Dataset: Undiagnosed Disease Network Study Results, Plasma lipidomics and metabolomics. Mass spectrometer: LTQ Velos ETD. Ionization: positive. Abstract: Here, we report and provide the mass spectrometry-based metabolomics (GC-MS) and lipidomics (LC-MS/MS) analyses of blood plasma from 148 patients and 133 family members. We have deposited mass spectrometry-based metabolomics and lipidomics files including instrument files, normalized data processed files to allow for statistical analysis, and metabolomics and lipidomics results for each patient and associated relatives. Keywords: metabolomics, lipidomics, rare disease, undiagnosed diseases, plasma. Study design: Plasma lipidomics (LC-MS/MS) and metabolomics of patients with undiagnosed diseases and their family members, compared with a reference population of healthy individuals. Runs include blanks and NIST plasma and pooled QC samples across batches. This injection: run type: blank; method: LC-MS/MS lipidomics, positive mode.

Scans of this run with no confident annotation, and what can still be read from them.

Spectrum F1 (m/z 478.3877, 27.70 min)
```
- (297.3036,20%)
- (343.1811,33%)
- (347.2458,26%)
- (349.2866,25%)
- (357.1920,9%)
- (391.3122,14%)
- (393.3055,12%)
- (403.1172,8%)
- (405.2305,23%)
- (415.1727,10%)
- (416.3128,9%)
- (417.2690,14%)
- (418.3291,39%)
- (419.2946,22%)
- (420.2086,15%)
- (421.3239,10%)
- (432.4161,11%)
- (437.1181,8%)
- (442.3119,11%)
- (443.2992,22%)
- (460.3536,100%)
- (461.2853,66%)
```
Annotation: Tentative composition C29H52NO4+. A better scan would help confirm this.

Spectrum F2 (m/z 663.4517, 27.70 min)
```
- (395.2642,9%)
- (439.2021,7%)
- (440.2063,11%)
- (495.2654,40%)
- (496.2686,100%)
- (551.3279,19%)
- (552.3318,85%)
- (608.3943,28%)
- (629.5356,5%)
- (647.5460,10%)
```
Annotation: Likely Tris(2,4-di-tert-butylphenyl)phosphate, CC(C)(C)c1ccc(OP(=O)(Oc2ccc(C(C)(C)C)cc2C(C)(C)C)Oc2ccc(C(C)(C)C)cc2C(C)(C)C)c(C(C)(C)C)c1 (C42H63O4P, [M+H]+).

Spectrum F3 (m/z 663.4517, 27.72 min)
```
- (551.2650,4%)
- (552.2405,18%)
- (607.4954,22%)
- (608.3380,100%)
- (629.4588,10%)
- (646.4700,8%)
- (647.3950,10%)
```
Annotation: The ion is C42H64O4P+. A better scan would help confirm this. Some main peaks are unassigned, so the spectrum may be mixed.

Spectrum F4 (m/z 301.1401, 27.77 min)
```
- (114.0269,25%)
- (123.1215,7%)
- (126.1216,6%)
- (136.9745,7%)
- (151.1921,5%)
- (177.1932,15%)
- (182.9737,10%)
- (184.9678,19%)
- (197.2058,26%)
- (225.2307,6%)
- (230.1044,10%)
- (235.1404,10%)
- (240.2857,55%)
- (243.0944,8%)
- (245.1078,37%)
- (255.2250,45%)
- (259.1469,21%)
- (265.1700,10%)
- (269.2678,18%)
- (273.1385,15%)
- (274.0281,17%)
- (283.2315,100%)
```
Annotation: Tentative composition C16H22NaO4+. A better scan would help confirm this.

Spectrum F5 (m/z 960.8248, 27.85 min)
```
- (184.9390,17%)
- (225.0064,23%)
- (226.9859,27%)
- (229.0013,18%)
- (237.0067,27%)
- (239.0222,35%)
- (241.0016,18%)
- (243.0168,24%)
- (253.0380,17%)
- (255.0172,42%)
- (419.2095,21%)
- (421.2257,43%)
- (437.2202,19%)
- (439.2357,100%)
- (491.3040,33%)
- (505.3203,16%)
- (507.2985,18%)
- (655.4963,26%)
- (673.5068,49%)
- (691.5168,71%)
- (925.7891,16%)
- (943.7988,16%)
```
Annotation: Precursor loses NH3 to 943.7988, H2O + NH3 to 925.7891.

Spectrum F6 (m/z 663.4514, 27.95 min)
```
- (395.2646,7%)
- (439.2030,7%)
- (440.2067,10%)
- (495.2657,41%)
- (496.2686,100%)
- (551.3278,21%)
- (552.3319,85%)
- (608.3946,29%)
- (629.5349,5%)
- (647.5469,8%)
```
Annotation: Likely Tris(2,4-di-tert-butylphenyl)phosphate, CC(C)(C)c1ccc(OP(=O)(Oc2ccc(C(C)(C)C)cc2C(C)(C)C)Oc2ccc(C(C)(C)C)cc2C(C)(C)C)c(C(C)(C)C)c1 (C42H63O4P, [M+H]+). Likely class: Organic phosphoric acids and derivatives. Estimated probability 0.81.
Annotated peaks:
- 608.3946 C38H57O4P+•
- 552.3319 C34H49O4P+•
- 551.3278 C34H48O4P+
- 495.2657 C30H40O4P+
- 439.2030 C26H32O4P+
Chance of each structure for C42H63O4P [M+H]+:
- Tris(2,4-di-tert-butylphenyl)phosphate, CC(C)(C)c1ccc(OP(=O)(Oc2ccc(C(C)(C)C)cc2C(C)(C)C)Oc2ccc(C(C)(C)C)cc2C(C)(C)C)c(C(C)(C)C)c1: 0.81
- not listed: 0.19

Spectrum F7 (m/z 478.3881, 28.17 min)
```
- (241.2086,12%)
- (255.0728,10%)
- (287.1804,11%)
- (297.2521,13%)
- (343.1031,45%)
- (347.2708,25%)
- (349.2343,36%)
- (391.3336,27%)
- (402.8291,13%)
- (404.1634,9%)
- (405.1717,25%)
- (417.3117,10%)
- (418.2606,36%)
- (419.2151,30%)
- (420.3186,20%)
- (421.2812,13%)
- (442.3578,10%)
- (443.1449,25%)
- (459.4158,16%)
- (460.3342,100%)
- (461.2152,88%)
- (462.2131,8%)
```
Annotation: Tentative composition C29H52NO4+. Some main peaks are unassigned, so the spectrum may be mixed.

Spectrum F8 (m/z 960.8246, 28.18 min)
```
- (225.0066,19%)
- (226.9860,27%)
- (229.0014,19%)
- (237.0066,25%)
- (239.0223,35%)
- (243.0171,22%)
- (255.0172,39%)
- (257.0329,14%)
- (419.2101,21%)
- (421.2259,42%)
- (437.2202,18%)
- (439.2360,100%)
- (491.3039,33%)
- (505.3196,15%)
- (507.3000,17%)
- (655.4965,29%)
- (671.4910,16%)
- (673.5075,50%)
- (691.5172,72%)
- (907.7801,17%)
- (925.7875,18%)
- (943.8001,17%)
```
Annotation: Precursor loses NH3 to 943.8001, H2O + NH3 to 925.7875.

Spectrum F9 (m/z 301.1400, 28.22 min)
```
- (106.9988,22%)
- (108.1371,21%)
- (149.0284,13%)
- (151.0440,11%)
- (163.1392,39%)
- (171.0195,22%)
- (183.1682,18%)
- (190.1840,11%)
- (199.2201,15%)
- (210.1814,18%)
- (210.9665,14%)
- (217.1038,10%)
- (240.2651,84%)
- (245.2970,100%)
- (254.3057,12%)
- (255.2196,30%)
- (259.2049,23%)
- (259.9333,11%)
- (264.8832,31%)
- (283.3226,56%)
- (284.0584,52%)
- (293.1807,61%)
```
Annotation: Tentative composition C16H22NaO4+. A better scan would help confirm this.

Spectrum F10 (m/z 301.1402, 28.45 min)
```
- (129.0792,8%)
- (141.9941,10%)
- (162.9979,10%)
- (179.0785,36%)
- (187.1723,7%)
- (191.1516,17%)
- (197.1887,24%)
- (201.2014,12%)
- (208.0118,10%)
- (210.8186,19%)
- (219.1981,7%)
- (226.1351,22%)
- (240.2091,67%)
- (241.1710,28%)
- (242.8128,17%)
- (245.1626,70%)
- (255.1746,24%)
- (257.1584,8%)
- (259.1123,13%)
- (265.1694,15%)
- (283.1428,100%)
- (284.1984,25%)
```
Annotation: Tentative composition C16H22NaO4+. A better scan would help confirm this.

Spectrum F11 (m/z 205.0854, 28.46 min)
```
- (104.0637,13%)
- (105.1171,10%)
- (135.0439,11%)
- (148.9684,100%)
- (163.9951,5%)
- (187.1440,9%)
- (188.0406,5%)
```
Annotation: Tentative composition C12H13O3+. A better scan would help confirm this. Some main peaks are unassigned, so the spectrum may be mixed.

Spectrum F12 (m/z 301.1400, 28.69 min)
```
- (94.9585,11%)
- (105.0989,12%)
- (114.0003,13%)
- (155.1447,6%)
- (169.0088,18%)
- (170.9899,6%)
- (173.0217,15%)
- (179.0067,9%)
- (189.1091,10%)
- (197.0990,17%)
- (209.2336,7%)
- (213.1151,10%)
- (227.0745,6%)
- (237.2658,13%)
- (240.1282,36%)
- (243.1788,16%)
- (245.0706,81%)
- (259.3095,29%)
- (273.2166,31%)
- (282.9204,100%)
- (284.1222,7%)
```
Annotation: The ion is C16H22NaO4+. A better scan would help confirm this.

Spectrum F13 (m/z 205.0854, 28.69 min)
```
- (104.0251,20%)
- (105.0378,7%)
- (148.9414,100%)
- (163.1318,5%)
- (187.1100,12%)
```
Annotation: The ion is C12H13O3+. A better scan would help confirm this. Some main peaks are unassigned, so the spectrum may be mixed.

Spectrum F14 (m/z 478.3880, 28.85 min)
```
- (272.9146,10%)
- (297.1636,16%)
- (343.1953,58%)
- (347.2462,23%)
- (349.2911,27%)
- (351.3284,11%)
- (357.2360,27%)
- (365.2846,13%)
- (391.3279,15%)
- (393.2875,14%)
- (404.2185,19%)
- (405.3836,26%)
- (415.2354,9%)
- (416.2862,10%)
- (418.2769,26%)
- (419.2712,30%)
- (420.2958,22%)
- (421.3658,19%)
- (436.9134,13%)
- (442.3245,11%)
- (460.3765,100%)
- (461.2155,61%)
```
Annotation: Tentative composition C29H52NO4+. Some main peaks are unassigned, so the spectrum may be mixed.

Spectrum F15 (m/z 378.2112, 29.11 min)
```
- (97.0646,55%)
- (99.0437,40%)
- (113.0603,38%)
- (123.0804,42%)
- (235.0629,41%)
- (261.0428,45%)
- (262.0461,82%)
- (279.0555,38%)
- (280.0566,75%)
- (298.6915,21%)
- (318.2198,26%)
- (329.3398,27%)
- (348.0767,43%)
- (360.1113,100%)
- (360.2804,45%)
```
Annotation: Tentative composition C17H32NO8+. The call may need more than this one scan.

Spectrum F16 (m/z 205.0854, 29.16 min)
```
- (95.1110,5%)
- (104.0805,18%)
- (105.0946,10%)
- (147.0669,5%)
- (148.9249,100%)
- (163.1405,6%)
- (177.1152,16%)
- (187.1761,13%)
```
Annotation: The ion is C12H13O3+. A better scan would help confirm this. Some main peaks are unassigned, so the spectrum may be mixed.

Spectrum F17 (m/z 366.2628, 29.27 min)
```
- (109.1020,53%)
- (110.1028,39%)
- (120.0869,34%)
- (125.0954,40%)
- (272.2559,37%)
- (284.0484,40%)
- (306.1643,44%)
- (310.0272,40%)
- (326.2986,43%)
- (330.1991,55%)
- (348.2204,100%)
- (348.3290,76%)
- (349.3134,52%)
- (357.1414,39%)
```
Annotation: Tentative composition C21H36NO4+. A better scan would help confirm this.

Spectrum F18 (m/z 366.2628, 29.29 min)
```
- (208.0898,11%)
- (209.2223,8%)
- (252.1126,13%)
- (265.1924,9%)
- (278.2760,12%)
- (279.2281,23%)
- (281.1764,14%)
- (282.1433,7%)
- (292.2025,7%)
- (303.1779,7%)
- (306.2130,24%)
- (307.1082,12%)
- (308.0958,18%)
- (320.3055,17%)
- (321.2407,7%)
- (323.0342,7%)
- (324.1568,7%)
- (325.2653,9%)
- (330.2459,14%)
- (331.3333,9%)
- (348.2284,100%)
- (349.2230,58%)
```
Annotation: Tentative composition C21H36NO4+. A better scan would help confirm this.

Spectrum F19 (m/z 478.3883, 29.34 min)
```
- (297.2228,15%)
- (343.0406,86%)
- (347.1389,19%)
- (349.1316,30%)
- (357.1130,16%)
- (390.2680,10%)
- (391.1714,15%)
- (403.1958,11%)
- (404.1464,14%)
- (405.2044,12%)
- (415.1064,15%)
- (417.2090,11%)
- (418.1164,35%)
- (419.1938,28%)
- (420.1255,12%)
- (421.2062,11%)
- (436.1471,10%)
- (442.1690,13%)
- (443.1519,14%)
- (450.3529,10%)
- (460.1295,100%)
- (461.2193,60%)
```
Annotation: Tentative composition C29H52NO4+. Some main peaks are unassigned, so the spectrum may be mixed.

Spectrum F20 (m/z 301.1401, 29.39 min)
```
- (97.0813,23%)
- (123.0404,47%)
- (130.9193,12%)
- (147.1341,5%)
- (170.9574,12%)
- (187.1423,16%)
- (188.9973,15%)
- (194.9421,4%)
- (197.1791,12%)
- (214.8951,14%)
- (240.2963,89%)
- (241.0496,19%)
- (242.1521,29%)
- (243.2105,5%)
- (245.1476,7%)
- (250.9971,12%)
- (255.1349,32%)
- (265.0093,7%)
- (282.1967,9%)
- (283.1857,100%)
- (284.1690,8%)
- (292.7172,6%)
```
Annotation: Tentative composition C16H22NaO4+. A better scan would help confirm this.

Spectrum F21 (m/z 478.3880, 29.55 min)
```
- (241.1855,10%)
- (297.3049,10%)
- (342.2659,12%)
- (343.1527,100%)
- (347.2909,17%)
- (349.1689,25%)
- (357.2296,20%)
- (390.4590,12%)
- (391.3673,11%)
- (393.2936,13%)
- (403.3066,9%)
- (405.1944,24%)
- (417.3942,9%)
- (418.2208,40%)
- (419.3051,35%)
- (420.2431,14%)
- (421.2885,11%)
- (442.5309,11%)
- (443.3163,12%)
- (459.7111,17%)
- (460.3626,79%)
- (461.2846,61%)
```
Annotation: Tentative composition C29H52NO4+. A better scan would help confirm this. Some main peaks are unassigned, so the spectrum may be mixed.

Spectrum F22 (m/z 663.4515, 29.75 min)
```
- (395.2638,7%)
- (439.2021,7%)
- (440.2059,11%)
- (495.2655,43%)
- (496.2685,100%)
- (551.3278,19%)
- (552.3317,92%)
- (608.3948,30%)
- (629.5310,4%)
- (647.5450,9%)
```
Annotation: Likely Tris(2,4-di-tert-butylphenyl)phosphate, CC(C)(C)c1ccc(OP(=O)(Oc2ccc(C(C)(C)C)cc2C(C)(C)C)Oc2ccc(C(C)(C)C)cc2C(C)(C)C)c(C(C)(C)C)c1 (C42H63O4P, [M+H]+).
